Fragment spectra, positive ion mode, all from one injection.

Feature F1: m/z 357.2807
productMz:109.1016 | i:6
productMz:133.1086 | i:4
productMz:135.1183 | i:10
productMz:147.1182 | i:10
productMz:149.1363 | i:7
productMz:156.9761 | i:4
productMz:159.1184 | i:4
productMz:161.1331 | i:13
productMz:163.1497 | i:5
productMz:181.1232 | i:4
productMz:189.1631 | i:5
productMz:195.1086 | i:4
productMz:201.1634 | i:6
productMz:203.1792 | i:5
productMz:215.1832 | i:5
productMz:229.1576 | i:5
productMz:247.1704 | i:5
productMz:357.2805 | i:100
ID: Ion formula probably C24H37O2+. Retention time: 4.4 min.
Assigned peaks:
  357.2805: C24H37O2+ precursor
  247.1704: C16H23O2+
  229.1576: C16H21O+
  203.1792: C15H23+
  201.1634: C15H21+
  189.1631: C14H21+
  181.1232: C11H17O2+
  163.1497: C12H19+
  161.1331: C12H17+
  159.1184: C12H15+
  147.1182: C11H15+
  135.1183: C10H15+
  109.1016: C8H13+

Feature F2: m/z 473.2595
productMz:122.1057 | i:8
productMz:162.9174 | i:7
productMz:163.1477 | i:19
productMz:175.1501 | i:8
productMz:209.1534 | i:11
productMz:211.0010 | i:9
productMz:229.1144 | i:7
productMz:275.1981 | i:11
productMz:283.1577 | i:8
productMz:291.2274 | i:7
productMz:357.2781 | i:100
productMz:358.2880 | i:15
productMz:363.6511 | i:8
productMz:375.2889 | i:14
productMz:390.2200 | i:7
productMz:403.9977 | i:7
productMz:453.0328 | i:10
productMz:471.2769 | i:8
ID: C24H41O7S+; most likely C24H40O7S as [M+H]+. No structure assigned. Some main peaks are unassigned, so the spectrum may be mixed. Retention time: 4.4 min.

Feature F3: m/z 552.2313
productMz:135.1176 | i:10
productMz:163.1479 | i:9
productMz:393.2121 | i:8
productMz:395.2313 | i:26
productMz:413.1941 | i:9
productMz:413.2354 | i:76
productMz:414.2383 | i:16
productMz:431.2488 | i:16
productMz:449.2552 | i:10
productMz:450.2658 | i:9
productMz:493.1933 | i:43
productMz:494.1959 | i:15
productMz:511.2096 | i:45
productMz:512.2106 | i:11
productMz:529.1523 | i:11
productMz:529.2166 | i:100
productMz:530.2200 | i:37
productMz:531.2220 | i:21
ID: By mass alone: 135.1176 C10H15+. Formula: undetermined. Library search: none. Retention time: 4.4 min.

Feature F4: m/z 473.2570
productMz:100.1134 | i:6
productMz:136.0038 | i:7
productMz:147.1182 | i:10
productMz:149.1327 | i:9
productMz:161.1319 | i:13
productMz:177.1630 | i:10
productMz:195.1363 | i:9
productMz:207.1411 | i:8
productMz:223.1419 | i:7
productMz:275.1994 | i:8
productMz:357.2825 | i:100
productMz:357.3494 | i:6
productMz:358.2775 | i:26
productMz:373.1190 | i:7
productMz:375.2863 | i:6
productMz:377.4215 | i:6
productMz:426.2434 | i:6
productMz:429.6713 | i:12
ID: C24H41O7S+; most likely C24H40O7S as [M+H]+. No structure assigned. Class: Steroids and steroid derivatives. Retention time: 4.4 min.
Assigned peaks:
  357.2825: C21H41O2S+
  275.1994: C18H27O2+
  207.1411: C10H23O2S+
  177.1630: C13H21+
  161.1319: C12H17+
  149.1327: C11H17+
  147.1182: C11H15+

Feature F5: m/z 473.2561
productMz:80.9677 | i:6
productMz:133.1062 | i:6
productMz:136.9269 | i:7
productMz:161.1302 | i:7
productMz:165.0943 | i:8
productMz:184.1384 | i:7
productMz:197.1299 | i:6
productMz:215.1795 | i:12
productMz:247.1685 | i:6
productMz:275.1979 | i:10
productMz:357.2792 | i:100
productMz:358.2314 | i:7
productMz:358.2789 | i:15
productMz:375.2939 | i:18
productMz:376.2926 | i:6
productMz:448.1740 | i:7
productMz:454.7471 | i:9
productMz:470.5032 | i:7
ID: C24H41O7S+; most likely C24H40O7S as [M+H]+. No structure assigned. Retention time: 4.4 min.

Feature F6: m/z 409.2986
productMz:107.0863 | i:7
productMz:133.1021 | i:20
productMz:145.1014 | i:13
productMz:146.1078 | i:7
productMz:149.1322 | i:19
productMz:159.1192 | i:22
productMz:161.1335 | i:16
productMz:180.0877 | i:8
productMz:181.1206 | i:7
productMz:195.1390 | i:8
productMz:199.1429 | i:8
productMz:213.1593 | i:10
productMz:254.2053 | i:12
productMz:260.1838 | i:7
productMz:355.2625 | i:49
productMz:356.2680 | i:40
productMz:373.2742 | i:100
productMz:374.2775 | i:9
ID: Composition C24H41O5+; not identified further. A better scan would help confirm this. Retention time: 4.4 min.
Assigned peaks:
  373.2742: C24H37O3+
  355.2625: C24H35O2+
  195.1390: C12H19O2+
  161.1335: C12H17+
  149.1322: C11H17+
  145.1014: C11H13+
  133.1021: C10H13+
  107.0863: C8H11+

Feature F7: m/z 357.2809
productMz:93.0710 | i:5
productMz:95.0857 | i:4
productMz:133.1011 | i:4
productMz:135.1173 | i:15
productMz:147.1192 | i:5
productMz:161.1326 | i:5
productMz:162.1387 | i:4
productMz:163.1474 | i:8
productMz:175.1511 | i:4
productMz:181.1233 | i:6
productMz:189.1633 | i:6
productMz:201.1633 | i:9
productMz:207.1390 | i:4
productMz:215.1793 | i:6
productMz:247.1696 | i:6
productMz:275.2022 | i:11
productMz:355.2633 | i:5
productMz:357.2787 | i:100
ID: Ion formula probably C24H37O2+. Retention time: 4.4 min.
Assigned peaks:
  357.2787: C24H37O2+ precursor
  275.2022: C18H27O2+
  247.1696: C16H23O2+
  215.1793: C16H23+
  207.1390: C13H19O2+
  201.1633: C15H21+
  189.1633: C14H21+
  181.1233: C11H17O2+
  163.1474: C12H19+
  161.1326: C12H17+
  135.1173: C10H15+
  133.1011: C10H13+
  95.0857: C7H11+
  93.0710: C7H9+

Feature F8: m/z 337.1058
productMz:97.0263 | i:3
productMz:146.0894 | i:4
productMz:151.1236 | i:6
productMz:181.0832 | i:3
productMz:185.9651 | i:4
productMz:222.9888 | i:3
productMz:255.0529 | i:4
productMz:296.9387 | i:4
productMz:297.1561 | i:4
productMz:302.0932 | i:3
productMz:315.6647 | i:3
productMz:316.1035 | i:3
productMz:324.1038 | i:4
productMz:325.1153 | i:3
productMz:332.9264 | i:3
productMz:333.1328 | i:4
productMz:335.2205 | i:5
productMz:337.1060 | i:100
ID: Ion formula probably C18H18NaO5+. Another ion of the same compound would help confirm this. Retention time: 4.5 min.

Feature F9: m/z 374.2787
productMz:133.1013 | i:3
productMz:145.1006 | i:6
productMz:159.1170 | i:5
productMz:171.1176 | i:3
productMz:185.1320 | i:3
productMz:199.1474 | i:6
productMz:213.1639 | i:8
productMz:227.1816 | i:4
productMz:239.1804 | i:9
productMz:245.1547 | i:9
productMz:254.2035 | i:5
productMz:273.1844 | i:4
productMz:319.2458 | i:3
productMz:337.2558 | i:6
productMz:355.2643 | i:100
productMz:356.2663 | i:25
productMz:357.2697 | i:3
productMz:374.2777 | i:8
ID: By mass alone: 159.1170 C12H15+. Tentative formulas, best first: C22H36N3O2+ 0.26. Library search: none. Retention time: 4.5 min.

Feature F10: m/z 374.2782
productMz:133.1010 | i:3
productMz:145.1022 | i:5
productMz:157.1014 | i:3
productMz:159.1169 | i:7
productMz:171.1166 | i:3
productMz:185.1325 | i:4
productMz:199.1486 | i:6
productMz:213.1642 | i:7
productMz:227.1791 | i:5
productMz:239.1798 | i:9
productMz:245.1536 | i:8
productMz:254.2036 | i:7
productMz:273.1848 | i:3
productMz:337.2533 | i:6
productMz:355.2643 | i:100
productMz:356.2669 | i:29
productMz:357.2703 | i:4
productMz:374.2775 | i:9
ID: By mass alone: 159.1169 C12H15+. Tentative formulas, best first: C22H36N3O2+ 0.24. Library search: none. Retention time: 4.5 min.

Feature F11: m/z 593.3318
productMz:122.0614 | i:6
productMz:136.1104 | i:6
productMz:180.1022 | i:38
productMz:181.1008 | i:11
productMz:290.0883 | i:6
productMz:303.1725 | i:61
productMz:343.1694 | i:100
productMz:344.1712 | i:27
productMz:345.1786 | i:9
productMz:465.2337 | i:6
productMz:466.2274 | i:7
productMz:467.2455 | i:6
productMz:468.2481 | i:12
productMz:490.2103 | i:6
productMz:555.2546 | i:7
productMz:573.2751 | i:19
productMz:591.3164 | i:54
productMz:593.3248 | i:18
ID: Tentatively Urobilinogen, CCC1=C(C)C(Cc2[nH]c(Cc3[nH]c(CC4NC(=O)C(C)=C4CC)c(C)c3CCC(=O)O)c(CCC(=O)O)c2C)NC1=O (C33H44N4O6, [M+H]+). Class: Tetrapyrroles and derivatives. Retention time: 4.6 min.
Assigned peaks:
  468.2481: C26H34N3O5+
  467.2455: C28H35O6+
  345.1786: C14H25N4O6+
  343.1694: C24H23O2+
  303.1725: C17H23N2O3+
  181.1008: C14H13+
  180.1022: C10H14NO2+
  122.0614: C7H8NO+
Ranked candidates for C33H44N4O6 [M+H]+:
  58% Urobilinogen, CCC1=C(C)C(Cc2[nH]c(Cc3[nH]c(CC4NC(=O)C(C)=C4CC)c(C)c3CCC(=O)O)c(CCC(=O)O)c2C)NC1=O
  5% CCC1=C(C)C(Cc2[nH]c(Cc3[nH]c(CC4NC(=O)C(CC)=C4C)c(C)c3CCC(=O)O)c(CCC(=O)O)c2C)NC1=O
  37% other

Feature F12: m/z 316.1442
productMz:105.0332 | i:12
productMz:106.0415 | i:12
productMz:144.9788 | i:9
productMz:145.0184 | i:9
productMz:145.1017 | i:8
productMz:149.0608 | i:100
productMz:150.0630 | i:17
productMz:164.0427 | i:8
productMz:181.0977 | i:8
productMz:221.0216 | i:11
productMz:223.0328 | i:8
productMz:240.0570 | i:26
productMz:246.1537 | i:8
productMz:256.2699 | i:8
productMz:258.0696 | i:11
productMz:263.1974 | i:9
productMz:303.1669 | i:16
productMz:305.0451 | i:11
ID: By mass alone: 145.1017 C11H13+. Formula: undetermined. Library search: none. Retention time: 4.7 min.

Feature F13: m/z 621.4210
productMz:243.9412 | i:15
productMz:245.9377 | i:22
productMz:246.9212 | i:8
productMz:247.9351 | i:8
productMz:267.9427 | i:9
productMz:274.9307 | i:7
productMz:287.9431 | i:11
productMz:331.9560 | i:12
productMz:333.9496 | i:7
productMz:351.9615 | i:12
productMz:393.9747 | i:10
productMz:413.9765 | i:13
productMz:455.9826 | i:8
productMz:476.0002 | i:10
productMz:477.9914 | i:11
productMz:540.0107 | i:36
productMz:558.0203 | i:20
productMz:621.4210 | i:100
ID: Composition C30H62NaO11+; not identified further. Another ion of the same compound would help confirm this. Some main peaks are unassigned, so the spectrum may be mixed. Retention time: 4.8 min.

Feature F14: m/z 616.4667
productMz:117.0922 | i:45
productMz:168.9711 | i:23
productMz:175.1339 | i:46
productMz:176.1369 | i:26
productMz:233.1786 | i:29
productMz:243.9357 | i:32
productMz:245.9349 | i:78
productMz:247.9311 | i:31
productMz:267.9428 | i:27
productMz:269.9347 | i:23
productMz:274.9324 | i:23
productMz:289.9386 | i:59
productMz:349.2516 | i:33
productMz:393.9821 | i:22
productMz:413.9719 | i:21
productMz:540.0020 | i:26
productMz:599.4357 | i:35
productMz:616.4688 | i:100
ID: Ion formula probably C30H66NO11+. A better scan would help confirm this. Some main peaks are unassigned, so the spectrum may be mixed. Retention time: 4.9 min.

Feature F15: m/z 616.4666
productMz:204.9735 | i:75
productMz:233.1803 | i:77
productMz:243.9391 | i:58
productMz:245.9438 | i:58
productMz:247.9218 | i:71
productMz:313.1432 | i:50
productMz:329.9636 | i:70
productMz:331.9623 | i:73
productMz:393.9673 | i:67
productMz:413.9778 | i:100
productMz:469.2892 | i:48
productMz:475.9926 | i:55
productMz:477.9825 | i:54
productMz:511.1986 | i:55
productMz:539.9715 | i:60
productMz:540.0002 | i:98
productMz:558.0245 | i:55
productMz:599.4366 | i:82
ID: Ion formula probably C30H66NO11+. A better scan would help confirm this. Some main peaks are unassigned, so the spectrum may be mixed. Retention time: 4.9 min.

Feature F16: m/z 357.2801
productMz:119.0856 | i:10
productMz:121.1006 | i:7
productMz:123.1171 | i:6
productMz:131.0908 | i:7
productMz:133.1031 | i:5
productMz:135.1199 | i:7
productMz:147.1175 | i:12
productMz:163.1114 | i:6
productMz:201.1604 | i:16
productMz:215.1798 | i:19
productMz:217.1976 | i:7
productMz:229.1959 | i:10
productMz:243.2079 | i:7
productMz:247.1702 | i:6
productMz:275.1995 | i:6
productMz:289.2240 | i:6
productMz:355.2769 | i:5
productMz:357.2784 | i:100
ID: Tentatively the lipid FA 24:6 (C24H36O2, [M+H]+). Retention time: 4.9 min.

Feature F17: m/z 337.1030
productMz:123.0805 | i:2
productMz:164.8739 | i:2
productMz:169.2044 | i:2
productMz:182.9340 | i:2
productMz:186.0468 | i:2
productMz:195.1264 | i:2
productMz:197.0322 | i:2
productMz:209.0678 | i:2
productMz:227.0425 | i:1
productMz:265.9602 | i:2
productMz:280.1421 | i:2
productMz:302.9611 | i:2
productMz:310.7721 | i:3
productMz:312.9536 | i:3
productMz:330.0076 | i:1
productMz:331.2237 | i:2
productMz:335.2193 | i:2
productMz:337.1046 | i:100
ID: Ion formula probably C18H18NaO5+. Another ion of the same compound would help confirm this. Retention time: 4.9 min.

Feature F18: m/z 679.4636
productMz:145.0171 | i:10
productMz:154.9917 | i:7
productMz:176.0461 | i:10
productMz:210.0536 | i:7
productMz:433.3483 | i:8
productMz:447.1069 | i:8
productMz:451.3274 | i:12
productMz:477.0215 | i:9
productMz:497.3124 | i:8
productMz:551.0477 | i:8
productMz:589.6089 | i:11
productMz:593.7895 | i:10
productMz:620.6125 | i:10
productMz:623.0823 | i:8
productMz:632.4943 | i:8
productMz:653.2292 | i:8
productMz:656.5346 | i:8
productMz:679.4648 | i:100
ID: Ion formula probably C33H68NaO12+. Another ion of the same compound would help confirm this. Retention time: 5.1 min.

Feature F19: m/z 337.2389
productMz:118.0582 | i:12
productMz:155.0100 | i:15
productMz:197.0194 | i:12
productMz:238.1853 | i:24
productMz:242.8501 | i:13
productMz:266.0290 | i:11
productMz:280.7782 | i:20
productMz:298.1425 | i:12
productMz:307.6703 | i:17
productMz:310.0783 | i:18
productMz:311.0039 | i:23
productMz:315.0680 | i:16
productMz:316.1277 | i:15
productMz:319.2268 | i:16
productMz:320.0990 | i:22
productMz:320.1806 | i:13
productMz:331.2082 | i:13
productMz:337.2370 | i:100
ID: Ion formula probably C20H33O4+. A better scan would help confirm this. Retention time: 5.2 min.

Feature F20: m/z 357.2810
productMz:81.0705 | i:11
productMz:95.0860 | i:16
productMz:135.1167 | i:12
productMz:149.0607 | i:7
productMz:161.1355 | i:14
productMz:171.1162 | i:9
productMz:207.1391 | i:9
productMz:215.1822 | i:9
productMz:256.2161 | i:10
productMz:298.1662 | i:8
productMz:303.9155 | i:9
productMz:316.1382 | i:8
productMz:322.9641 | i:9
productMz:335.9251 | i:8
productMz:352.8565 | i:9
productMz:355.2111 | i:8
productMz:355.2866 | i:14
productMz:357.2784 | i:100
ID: Composition C24H37O2+; not identified further. A better scan would help confirm this. Retention time: 5.2 min.

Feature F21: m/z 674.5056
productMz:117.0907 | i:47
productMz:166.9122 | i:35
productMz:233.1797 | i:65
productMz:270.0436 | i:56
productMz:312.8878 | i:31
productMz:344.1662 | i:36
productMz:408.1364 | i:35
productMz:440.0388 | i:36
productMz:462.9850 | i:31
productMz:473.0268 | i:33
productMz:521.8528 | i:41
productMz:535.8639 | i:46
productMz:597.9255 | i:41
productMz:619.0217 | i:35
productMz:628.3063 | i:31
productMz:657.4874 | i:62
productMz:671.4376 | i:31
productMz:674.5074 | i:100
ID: Ion formula probably C33H72NO12+. A better scan would help confirm this. Some main peaks are unassigned, so the spectrum may be mixed. Retention time: 5.2 min.

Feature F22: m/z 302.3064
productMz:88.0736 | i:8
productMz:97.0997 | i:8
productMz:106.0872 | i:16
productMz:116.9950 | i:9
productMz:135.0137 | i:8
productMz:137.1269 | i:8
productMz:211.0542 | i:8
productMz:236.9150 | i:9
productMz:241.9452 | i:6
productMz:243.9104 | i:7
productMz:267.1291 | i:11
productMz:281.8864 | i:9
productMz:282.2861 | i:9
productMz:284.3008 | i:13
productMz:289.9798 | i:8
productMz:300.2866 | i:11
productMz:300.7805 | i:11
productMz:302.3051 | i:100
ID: Composition C18H40NO2+; not identified further. Retention time: 5.2 min.

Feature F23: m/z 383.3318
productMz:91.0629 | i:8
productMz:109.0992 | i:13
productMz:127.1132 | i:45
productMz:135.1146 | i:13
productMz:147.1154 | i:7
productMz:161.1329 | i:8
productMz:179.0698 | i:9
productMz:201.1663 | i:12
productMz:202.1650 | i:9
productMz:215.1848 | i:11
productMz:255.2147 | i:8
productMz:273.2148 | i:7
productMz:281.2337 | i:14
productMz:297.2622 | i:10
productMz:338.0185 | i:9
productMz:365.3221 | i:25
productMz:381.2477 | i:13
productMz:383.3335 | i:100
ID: Composition C27H43O+; not identified further. Retention time: 5.3 min.

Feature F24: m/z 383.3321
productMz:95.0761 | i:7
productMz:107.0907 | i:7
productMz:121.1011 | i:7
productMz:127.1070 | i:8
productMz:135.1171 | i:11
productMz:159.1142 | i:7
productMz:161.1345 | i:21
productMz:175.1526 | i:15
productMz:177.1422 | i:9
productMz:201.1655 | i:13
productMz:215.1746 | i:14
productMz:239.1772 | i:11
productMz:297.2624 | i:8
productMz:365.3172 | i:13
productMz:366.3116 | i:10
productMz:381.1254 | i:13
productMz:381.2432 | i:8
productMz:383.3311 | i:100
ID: Ion formula probably C27H43O+. Retention time: 5.3 min.

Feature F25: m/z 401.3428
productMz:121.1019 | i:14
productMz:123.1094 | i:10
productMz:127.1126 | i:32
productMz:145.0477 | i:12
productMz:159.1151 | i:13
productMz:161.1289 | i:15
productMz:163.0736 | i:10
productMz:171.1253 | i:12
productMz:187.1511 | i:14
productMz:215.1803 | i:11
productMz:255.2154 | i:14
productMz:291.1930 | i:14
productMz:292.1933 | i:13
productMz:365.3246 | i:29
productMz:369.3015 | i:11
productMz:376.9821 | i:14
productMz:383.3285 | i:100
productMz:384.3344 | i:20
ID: Composition C27H45O2+; not identified further. Retention time: 5.3 min.

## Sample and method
Organism: Homo sapiens
Mass spectrometer: impact
Study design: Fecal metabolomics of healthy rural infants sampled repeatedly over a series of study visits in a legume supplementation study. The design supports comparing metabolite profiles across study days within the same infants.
Time: day 24
Clinical group: healthy
Extract: ethanol-water (9:1)
Material: feces
Method: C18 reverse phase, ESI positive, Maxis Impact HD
Project: Malawi Legume Study
MassIVE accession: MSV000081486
